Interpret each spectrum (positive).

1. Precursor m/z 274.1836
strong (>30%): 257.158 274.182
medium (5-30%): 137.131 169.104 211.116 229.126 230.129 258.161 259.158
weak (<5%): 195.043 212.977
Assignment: Best ion formula, uncertain: C14H28NO2S+. Elutes at 5.8 min.
Fragment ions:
- 274.182 = C14H28NO2S+ precursor
- 257.158 = C14H25O2S+ (loss of NH3)
- 229.126 = C12H21O2S+ (loss of C2H7N)
- 211.116 = C12H19OS+ (loss of C2H9NO)
- 169.104 = C10H17S+ (loss of C4H11NO2)

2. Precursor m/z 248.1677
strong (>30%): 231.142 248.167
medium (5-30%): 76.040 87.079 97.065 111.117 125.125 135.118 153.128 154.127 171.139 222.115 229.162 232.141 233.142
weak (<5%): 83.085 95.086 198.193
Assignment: Best ion formula, uncertain: C12H26NO2S+. Elutes at 5.4 min.
Fragment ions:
- 248.167 = C12H26NO2S+ precursor
- 231.142 = C12H23O2S+ (loss of NH3)
- 171.139 = C10H19O2+ (loss of C2H7NS)
- 153.128 = C10H17O+ (loss of C2H9NOS)
- 111.117 = C8H15+ (loss of C4H11NO2S)
- 97.065 = C6H9O+ (loss of C6H17NOS)
- 95.086 = C7H11+ (loss of C5H15NO2S)
- 83.085 = C6H11+ (loss of C6H15NO2S)
- 76.040 = C2H6NO2+ (loss of C10H20S)

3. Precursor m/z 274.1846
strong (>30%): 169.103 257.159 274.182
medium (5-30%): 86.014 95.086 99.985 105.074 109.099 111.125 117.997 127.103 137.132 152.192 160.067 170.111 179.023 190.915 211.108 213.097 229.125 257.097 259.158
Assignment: Neutral losses: NH3 to 257.159. Elutes at 5.8 min.

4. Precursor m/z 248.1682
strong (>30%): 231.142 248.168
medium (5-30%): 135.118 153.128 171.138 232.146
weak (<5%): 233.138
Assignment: Best ion formula, uncertain: C12H26NO2S+. Elutes at 5.4 min.
Fragment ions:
- 248.168 = C12H26NO2S+ precursor
- 231.142 = C12H23O2S+ (loss of NH3)
- 171.138 = C10H19O2+ (loss of C2H7NS)
- 153.128 = C10H17O+ (loss of C2H9NOS)
- 135.118 = C10H15+ (loss of C2H11NO2S)

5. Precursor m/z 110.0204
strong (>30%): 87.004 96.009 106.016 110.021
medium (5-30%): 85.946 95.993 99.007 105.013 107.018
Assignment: No annotation. Elutes at 6.5 min.

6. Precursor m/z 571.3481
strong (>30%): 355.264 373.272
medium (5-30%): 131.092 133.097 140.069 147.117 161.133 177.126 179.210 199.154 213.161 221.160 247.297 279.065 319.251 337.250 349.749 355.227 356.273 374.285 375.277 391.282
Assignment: Best ion formula, uncertain: C30H51O10+. Elutes at 5.6 min.

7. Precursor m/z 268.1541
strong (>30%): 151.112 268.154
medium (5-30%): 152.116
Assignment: Best ion formula, uncertain: C14H22NO4+. A better scan would help confirm this. Elutes at 6.1 min.
Fragment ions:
- 268.154 = C14H22NO4+ precursor
- 151.112 = C10H15O+ (loss of C4H7NO3)

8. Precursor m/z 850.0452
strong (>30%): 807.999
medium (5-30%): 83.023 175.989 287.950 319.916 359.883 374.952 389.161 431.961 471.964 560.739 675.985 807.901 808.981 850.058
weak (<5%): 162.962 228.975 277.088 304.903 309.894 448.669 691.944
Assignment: Neutral losses: C3H6 to 807.999. Elutes at 5.5 min.

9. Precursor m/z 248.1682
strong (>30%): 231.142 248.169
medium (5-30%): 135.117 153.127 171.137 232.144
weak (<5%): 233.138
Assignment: Best ion formula, uncertain: C12H26NO2S+. Elutes at 5.4 min.
Fragment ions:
- 248.169 = C12H26NO2S+ precursor
- 231.142 = C12H23O2S+ (loss of NH3)
- 171.137 = C10H19O2+ (loss of C2H7NS)
- 153.127 = C10H17O+ (loss of C2H9NOS)
- 135.117 = C10H15+ (loss of C2H11NO2S)

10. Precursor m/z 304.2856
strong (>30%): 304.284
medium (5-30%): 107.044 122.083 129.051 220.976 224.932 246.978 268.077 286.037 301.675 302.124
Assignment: Best ion formula, uncertain: C17H38NO3+. A better scan would help confirm this. Elutes at 6.7 min.

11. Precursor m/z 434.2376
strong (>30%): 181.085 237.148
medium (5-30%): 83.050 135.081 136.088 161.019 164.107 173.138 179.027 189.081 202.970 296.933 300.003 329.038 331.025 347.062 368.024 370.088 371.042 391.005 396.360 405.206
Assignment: Best ion formula, uncertain: C20H36NO9+. Elutes at 5.3 min.
Fragment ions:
- 237.148 = C14H21O3+ (loss of C6H15NO6)
- 181.085 = C10H13O3+
- 164.107 = C10H14NO+
- 135.081 = C9H11O+
- 83.050 = C5H7O+

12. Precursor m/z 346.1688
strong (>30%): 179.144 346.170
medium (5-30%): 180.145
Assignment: Best ion formula, uncertain: C16H28NO5S+. A better scan would help confirm this. Elutes at 6.3 min.
Fragment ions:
- 346.170 = C16H28NO5S+ precursor
- 179.144 = C12H19O+ (loss of C4H9NO4S)

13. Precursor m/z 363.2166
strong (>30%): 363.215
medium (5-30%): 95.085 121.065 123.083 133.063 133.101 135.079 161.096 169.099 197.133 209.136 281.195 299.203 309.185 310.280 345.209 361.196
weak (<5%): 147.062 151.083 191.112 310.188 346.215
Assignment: Ion C21H31O5+, likely [M+H]+ of C21H30O5; structure open. Elutes at 5.4 min.

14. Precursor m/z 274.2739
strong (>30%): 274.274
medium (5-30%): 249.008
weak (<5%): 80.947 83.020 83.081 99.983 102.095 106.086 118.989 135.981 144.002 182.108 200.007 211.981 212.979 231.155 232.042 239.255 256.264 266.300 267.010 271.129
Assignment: Best ion formula, uncertain: C16H36NO2+. Elutes at 6.5 min.

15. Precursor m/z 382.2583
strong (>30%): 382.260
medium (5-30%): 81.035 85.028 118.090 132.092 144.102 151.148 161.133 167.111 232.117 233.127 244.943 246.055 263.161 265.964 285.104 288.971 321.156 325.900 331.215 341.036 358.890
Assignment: Ion formula C21H36NO5+; adduct and structure open. A better scan would help confirm this. Elutes at 6.1 min.

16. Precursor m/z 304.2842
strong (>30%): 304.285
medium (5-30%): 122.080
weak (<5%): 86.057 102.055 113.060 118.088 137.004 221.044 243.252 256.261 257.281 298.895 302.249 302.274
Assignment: Best ion formula, uncertain: C17H38NO3+. A better scan would help confirm this. Elutes at 6.9 min.
Fragment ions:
- 304.285 = C17H38NO3+ precursor
- 256.261 = C16H34NO+ (loss of CH4O2)
- 122.080 = C4H12NO3+ (loss of C13H26)
- 113.060 = C6H9O2+ (loss of C11H29NO)
- 102.055 = C4H8NO2+

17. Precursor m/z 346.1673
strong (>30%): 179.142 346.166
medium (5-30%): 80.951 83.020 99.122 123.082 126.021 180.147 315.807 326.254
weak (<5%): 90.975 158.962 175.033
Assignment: Best ion formula, uncertain: C16H28NO5S+. A better scan would help confirm this. Elutes at 6.2 min.
Fragment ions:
- 346.166 = C16H28NO5S+ precursor
- 179.142 = C12H19O+ (loss of C4H9NO4S)
- 126.021 = C2H8NO3S+
- 123.082 = C8H11O+

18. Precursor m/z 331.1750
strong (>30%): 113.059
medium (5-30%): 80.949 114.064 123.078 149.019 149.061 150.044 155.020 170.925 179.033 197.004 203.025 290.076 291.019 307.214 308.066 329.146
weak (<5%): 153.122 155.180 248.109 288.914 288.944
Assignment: Best ion formula, uncertain: C16H27O7+. Elutes at 6.4 min.
Ranked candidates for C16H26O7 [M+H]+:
- Tetraethylene glycol dimethacrylate, C=C(C)C(=O)OCCOCCOCCOCCOC(=O)C(=C)C: 0.38
- something else: 0.62
Fragment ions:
- 179.033 = C9H7O4+ (loss of C7H20O3)
- 155.180 = C11H23+ (loss of C5H4O7)
- 155.020 = C3H7O7+ (loss of C13H20)
- 113.059 = C6H9O2+

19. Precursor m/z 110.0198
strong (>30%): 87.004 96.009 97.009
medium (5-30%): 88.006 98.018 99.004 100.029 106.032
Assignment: Likely magnesium adduct ion: MgC2H7O2Na+. A better scan would help confirm this. Elutes at 6.7 min.

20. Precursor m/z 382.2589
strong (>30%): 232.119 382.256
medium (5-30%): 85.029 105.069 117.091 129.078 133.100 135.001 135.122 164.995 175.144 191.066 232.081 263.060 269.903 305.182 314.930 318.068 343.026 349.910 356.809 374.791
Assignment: Best ion formula, uncertain: C21H36NO5+. Elutes at 6.1 min.

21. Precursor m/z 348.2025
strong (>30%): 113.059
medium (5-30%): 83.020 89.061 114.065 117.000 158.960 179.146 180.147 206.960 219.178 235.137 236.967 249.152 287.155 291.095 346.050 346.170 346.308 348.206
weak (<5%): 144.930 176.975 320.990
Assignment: Best ion formula, uncertain: C16H30NO7+. Elutes at 6.4 min.
Ranked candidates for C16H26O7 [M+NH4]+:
- Tetraethylene glycol dimethacrylate, C=C(C)C(=O)OCCOCCOCCOCCOC(=O)C(=C)C: 0.46
- something else: 0.54
Fragment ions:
- 113.059 = C6H9O2+

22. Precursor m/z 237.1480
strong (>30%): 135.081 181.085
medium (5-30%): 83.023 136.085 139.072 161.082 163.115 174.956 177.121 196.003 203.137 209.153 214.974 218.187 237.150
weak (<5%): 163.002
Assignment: Best ion formula, uncertain: C14H21O3+. This spectrum alone may not be enough to confirm it. Elutes at 5.3 min.
Fragment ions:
- 237.150 = C14H21O3+ precursor
- 209.153 = C13H21O2+ (loss of CO)
- 181.085 = C10H13O3+ (loss of C4H8)
- 135.081 = C9H11O+ (loss of C5H10O2)

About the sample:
Organism or sample type: Mus musculus
Instrument: Bruker impact HD (Q-TOF)
Preparation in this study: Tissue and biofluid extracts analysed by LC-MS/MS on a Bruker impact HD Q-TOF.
Material: urine
Treatment: poly(I:C) (maternal immune stimulation)
Time: embryonic day 17.5
Data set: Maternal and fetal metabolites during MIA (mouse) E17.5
Tags: Microbiome, pregnancy, fetomaternal
